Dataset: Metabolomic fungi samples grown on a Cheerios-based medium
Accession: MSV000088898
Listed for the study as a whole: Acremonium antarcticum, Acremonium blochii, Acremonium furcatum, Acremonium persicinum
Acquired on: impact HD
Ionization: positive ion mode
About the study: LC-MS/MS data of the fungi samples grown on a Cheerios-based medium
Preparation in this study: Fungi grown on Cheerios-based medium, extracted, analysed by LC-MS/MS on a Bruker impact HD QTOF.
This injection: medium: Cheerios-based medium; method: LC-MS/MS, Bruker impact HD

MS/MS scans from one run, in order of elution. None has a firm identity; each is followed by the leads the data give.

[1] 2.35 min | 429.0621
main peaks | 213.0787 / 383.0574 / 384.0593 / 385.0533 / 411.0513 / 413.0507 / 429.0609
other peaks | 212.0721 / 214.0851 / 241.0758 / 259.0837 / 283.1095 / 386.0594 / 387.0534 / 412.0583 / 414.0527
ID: Tentative formulas, best first: C17H18FN2O6S2+, score 0.21. Losses from the precursor: H2O to 411.0513, CH2O2 to 383.0574.

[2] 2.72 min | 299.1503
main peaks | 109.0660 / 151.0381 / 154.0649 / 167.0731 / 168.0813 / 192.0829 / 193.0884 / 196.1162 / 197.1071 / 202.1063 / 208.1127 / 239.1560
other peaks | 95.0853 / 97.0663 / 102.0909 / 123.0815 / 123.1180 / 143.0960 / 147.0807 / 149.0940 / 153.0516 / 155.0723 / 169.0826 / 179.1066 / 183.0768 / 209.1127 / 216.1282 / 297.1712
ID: Losses from the precursor: C6H8O6 to 123.1180. Fragments with one fitting formula: 123.1180 C9H15+, 123.0815 C8H11O+, 109.0660 C7H9O+, 97.0663 C6H9O+.

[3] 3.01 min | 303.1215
main peaks | 163.0737 [C8H12NaO2+ loss of C7H8O3] / 177.0182 / 285.1107 [C15H18NaO4+ loss of H2O] / 303.1219 [precursor]
other peaks | 97.1032 / 119.0873 [C9H11+ loss of C6H9NaO5] / 121.1026 [C9H13+ loss of C6H7NaO5] / 123.0798 [C6H12NaO+ loss of C9H8O4] / 133.1041 / 139.1109 [C7H16NaO+ loss of C8H4O4] / 141.0924 [C8H13O2+ loss of C7H7NaO3] / 149.0942 [C8H14NaO+ loss of C7H6O4] / 159.1178 [C12H15+ loss of C3H5NaO5] / 164.0783 / 165.0891 [C8H14NaO2+ loss of C7H6O3] / 169.0886 / 177.0907 [C9H14NaO2+ loss of C6H6O3] / 177.1384 / 192.1345 / 196.0761 / 204.0393 / 208.0799 / 211.1553 / 237.0816 / 247.0944 / 254.0850 / 255.0872 / 286.1163
ID: Best ion formula, uncertain: C15H20NaO5+. (p = 0.88)

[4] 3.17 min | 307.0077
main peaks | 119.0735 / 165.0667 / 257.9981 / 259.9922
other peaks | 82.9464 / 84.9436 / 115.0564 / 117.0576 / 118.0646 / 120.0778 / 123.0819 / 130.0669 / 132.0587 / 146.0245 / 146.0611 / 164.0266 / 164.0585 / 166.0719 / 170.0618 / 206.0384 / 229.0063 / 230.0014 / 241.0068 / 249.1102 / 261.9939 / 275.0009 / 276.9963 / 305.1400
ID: Tentative formulas, best first: C11H13Cl2N2O2S+, score 0.25.

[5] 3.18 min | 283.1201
main peaks | 132.0447 [C8H6NO+ loss of C7H9N3O] / 147.0550 / 173.0729 [C10H9N2O+ loss of C5H6N2O] / 188.0843 [C12H12O2+•] / 283.1224 [precursor]
other peaks | 93.0714 [C7H9+ loss of C8H6N4O2] / 97.0659 [C6H9O+ loss of C9H6N4O] / 121.1020 / 130.0653 [C9H8N+ loss of C6H7N3O2] / 137.0972 / 148.0600 / 149.0985 / 155.0608 [C10H7N2+ loss of C5H8N2O2] / 161.1005 / 165.0561 / 174.0781 / 185.0731 [C11H9N2O+ loss of C4H6N2O] / 200.0843 / 212.0852 / 214.0634 [C11H8N3O2+ loss of C4H7N] / 215.0700 / 225.0892 / 229.0904 / 238.0965 / 240.0806 / 242.0939 [C13H12N3O2+ loss of C2H3N] / 268.0936 / 281.1313
ID: C15H15N4O2+; most likely C15H14N4O2 as [M+H]+. No structure assigned. Class: Diazanaphthalenes. (p = 0.90)

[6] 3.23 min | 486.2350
main peaks | 136.0627 / 202.1102 / 219.1394 [C14H19O2+] / 354.1942 [C18H28NO6+ loss of C5H8O4] / 355.1952 / 486.2340 [precursor]
other peaks | 69.0373 / 107.0846 / 123.0439 / 131.0858 / 135.0801 / 149.0962 [C10H13O+] / 151.1125 / 169.0879 / 177.0917 [C11H13O2+] / 191.1442 [C13H19O+] / 201.1283 / 204.0866 / 209.0797 / 220.1437 / 253.1401 / 267.1221 / 269.1357 / 272.1144 [C12H18NO6+] / 279.1184 / 326.1987 [C17H28NO5+ loss of C6H8O5] / 336.1804 / 356.2018
ID: Best ion formula, uncertain: C23H36NO10+. This scan alone may not settle the call. (p = 0.86)

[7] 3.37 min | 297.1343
main peaks | 121.0295 [C7H5O2+ loss of C8H16O4] / 137.0973 [C9H13O+ loss of C6H8O5] / 193.0857 / 257.0449
other peaks | 95.0873 / 109.0643 / 119.0493 [C8H7O+ loss of C7H14O5] / 120.0802 / 121.0665 [C8H9O+ loss of C7H12O5] / 122.0339 / 123.0405 / 123.0828 / 135.0854 / 137.0644 / 138.1000 / 151.0740 / 157.0490 / 157.1018 [C12H13+ loss of C3H8O6] / 161.0978 [C11H13O+ loss of C4H8O5] / 165.0915 [C10H13O2+ loss of C5H8O4] / 179.0686 / 181.0832 / 205.0862 / 238.2523 / 240.0452 / 258.0536 / 285.0446 / 286.0490
ID: Best ion formula, uncertain: C15H21O6+. (p = 0.81)

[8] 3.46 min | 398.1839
main peaks | 136.0622 / 162.0779 / 203.0716 [C12H11O3+ loss of C8H13N5O] / 245.1184 [C15H17O3+ loss of C5H7N5O]
other peaks | 69.0345 / 107.0510 / 107.0877 / 123.0782 [C3H11N2O3+] / 135.0827 / 137.0634 / 145.1021 / 149.0956 / 159.0822 / 163.0796 / 175.0814 / 177.0923 [C11H13O2+] / 193.0836 / 204.0743 / 205.0822 / 207.1032 / 209.0798 / 217.1223 / 221.0835 / 237.1126 / 246.1173 / 254.0801 / 267.1226 / 380.1724
ID: C20H24N5O4+; most likely C20H23N5O4 as [M+H]+. No structure assigned. Class: Purine nucleosides. (p = 0.81)

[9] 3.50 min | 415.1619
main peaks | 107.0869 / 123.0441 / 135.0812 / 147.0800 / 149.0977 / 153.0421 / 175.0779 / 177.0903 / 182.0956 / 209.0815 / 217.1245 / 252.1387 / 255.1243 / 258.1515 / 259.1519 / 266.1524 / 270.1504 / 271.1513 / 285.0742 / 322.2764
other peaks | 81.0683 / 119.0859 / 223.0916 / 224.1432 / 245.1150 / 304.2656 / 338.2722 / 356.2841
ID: Fragments with one fitting formula: 149.0977 C10H13O+, 119.0859 C9H11+, 107.0869 C8H11+.

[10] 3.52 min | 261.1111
main peaks | 91.0558 [C7H7+ loss of C6H11NaO4] / 105.0710 [C8H9+ loss of C5H9NaO4] / 107.0862 [C8H11+ loss of C5H7NaO4] / 119.0878 / 121.0657 [C8H9O+ loss of C5H9NaO3] / 128.0629 [C10H8+•] / 129.0704 [C10H9+ loss of C3H9NaO4] / 131.0875 [C10H11+ loss of C3H7NaO4] / 135.0814 [C9H11O+ loss of C4H7NaO3] / 147.0813 [C10H11O+ loss of C3H7NaO3] / 149.0984 / 175.0765 [C11H11O2+ loss of C2H7NaO2] / 177.0920 [C11H13O2+ loss of C2H5NaO2] / 193.0880 [C11H13O3+ loss of C2H5NaO] / 203.0704 [C10H12NaO3+ loss of C3H6O] / 221.0820 / 261.1119 [precursor]
other peaks | 79.0555 [C6H7+ loss of C7H11NaO4] / 83.0510 / 93.0714 [C7H9+ loss of C6H9NaO4] / 99.0087 [C4H3O3+ loss of C9H15NaO] / 123.0476 / 133.0660 [C9H9O+ loss of C4H9NaO3] / 135.0442 [C8H7O2+ loss of C5H11NaO2] / 147.0444 [C9H7O2+ loss of C4H11NaO2] / 148.0846 / 175.1135 [C12H15O+ loss of CH3NaO3] / 185.0611
ID: Best ion formula, uncertain: C13H18NaO4+. This ion alone may not settle the call. (p = 0.73)

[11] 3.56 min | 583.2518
main peaks | 261.1109 [C10H17N2O6+] / 263.1297 [C15H19O4+] / 285.1095 [C12H17N2O6+] / 286.1144 / 301.1006 [C19H13N2O2+] / 303.1224 [C12H19N2O7+] / 305.1040 [C16H17O6+] / 315.0834
other peaks | 123.0453 / 125.0651 / 177.0180 / 177.0648 / 181.0872 [C10H13O3+] / 195.0299 [C9H7O5+] / 221.1145 [C8H17N2O5+] / 223.0932 [C7H15N2O6+] / 239.1277 / 267.1209 [C9H19N2O7+] / 279.1544 / 295.1108 [C17H15N2O3+] / 302.1057 / 304.1274 / 305.1385 / 307.1492 [C24H19+] / 309.1342 [C16H21O6+] / 311.1426 [C18H19N2O3+] / 321.1711 [C18H25O5+] / 323.1456
ID: Best ion formula, uncertain: C27H39N2O12+. (p = 0.57)

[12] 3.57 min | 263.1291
main peaks | 83.0502 [C5H7O+ loss of C10H12O3] / 91.0559 / 93.0728 / 105.0709 [C8H9+ loss of C7H10O4] / 107.0868 [C8H11+ loss of C7H8O4] / 117.0729 / 119.0540 / 119.0863 [C9H11+ loss of C6H8O4] / 121.0666 [C8H9O+ loss of C7H10O3] / 123.0826 / 129.0720 / 131.0874 [C10H11+ loss of C5H8O4] / 133.0654 [C9H9O+ loss of C6H10O3] / 135.0473 / 135.0830 / 147.0813 [C10H11O+ loss of C5H8O3] / 149.0972 [C10H13O+ loss of C5H6O3] / 159.0796 / 175.0760 [C11H11O2+ loss of C4H8O2] / 177.0912 / 185.0625 / 193.0867 [C11H13O3+ loss of C4H6O] / 203.0704 / 221.0828 [C12H13O4+ loss of C3H6] / 261.1116
other peaks | 161.0254 [C9H5O3+ loss of C6H14O] / 177.0166 / 245.1162
ID: C15H19O4+; most likely C15H18O4 as [M+H]+. No structure assigned. (p = 0.91).
Ranked candidates for C15H18O4 [M+H]+: CC=CC(=O)C1C(=O)OC(C)(C=CC=CCC)C1=O: 14%; Cyclogregatin, CCC=CC=CC1(C)OC2=C(C(=O)CC(C)O2)C1=O: 10%; something else: 76%

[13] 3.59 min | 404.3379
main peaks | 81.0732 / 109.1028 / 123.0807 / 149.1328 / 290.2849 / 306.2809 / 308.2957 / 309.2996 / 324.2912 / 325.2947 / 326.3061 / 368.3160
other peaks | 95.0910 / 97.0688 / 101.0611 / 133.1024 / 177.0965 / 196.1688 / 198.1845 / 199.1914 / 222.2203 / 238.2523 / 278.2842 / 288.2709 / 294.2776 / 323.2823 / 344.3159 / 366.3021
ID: Best ion formula, uncertain: C22H46NO5+.

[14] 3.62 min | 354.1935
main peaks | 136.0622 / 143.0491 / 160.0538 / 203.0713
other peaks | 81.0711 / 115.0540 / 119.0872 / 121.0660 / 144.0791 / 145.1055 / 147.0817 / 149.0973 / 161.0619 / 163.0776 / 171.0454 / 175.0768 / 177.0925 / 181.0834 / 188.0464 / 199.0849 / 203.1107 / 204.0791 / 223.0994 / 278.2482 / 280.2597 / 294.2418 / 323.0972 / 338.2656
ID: Best ion formula, uncertain: C18H28NO6+. Much of the strong signal is not assigned to this ion.

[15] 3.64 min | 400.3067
main peaks | 95.0865 [C7H11+] / 107.0867 [C8H11+] / 109.1024 [C8H13+] / 238.2542 [C16H32N+ loss of C6H10O5] / 276.2699 [C19H34N+ loss of C3H8O5] / 278.2853 [C19H36N+ loss of C3H6O5] / 279.2885 / 304.2648 [C20H34NO+ loss of C2H8O4] / 305.2665 / 306.2795 / 322.2762 [C20H36NO2+ loss of C2H6O3] / 323.2781 / 324.2901 / 340.2856 [C20H38NO3+ loss of C2H4O2] / 341.2889
other peaks | 81.0700 [C6H9+] / 113.0974 [C7H13O+] / 119.0855 [C9H11+] / 121.1030 [C9H13+] / 133.1028 [C10H13+] / 135.1178 [C10H15+] / 147.1174 [C11H15+] / 149.1354 / 163.1489 [C12H19+] / 239.2579 / 262.2535 / 308.2971 [C20H38NO+ loss of C2H4O4] / 400.3072 [precursor]
ID: Best ion formula, uncertain: C22H42NO5+. (p = 0.63)

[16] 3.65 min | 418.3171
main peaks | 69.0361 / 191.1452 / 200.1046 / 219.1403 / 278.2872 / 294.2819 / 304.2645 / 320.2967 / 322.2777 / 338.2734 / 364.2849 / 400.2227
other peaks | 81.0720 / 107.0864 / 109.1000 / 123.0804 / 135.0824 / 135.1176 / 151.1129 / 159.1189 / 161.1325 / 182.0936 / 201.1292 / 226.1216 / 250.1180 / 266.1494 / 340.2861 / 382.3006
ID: Losses from the precursor: 3 H2O to 364.2849. Fragments with one fitting formula: 151.1129 C10H15O+, 135.1176 C10H15+, 107.0864 C8H11+.

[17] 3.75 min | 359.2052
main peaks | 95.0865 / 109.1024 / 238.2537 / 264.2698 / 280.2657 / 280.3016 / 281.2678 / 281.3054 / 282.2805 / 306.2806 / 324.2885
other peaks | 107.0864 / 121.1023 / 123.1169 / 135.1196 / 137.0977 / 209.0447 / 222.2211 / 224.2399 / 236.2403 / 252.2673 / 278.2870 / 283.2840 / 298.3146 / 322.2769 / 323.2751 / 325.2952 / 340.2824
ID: Best ion formula, uncertain: C22H31O2S+. Much of the strong signal is not assigned to this ion.

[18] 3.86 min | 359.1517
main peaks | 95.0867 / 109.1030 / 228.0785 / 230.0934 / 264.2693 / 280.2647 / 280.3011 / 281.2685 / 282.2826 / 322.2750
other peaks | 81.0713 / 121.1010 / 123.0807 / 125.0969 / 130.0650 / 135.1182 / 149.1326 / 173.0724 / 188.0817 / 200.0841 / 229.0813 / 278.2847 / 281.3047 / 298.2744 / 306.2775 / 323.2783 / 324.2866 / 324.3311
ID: The ion is C21H19N4O2+. This scan alone may not settle the call. Much of the strong signal is not assigned to this ion.

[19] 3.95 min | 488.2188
main peaks | 106.0298 [C6H4NO+] / 117.0699 [C9H9+] / 133.0660 [C9H9O+] / 161.0617 [C10H9O2+] / 165.0558 [C9H9O3+] / 174.1159 [C11H14N2+•] / 191.0718 [C11H11O3+] / 239.1195 [C15H15N2O+] / 250.1084 [C13H16NO4+] / 280.1468 [C17H18N3O+] / 446.2079 / 447.2137 / 488.2189 [precursor]
other peaks | 78.0356 / 107.0337 / 192.0759 / 193.0884 / 206.0796 [C6H12N3O5+] / 209.0821 [C11H13O4+] / 240.1237 / 268.1469 [C16H18N3O+] / 281.1476 / 322.1602 [C24H20N+ loss of C4H10N2O5] / 339.1704 / 381.1853 [C22H25N2O4+ loss of C6H5NO] / 391.1611 / 428.1941 / 470.2060
ID: C28H30N3O5+; most likely C28H29N3O5 as [M+H]+. No structure assigned. Class: Benzodioxoles. (p = 0.75).
Ranked candidates for C28H29N3O5 [M+H]+: COc1cc(CC2CN(C(C)=O)C(Cc3ccccc3)CN2C(=O)c2ccncc2)cc2c1OCO2: 15%; COc1cc(CC2CN(C(C)=O)C(Cc3ccccc3)CN2C(=O)c2cccnc2)cc2c1OCO2: 9%; COc1cc(CC2CN(C(C)=O)C(Cc3ccccc3)CN2C(=O)c2ccccn2)cc2c1OCO2: 4%; something else: 72%
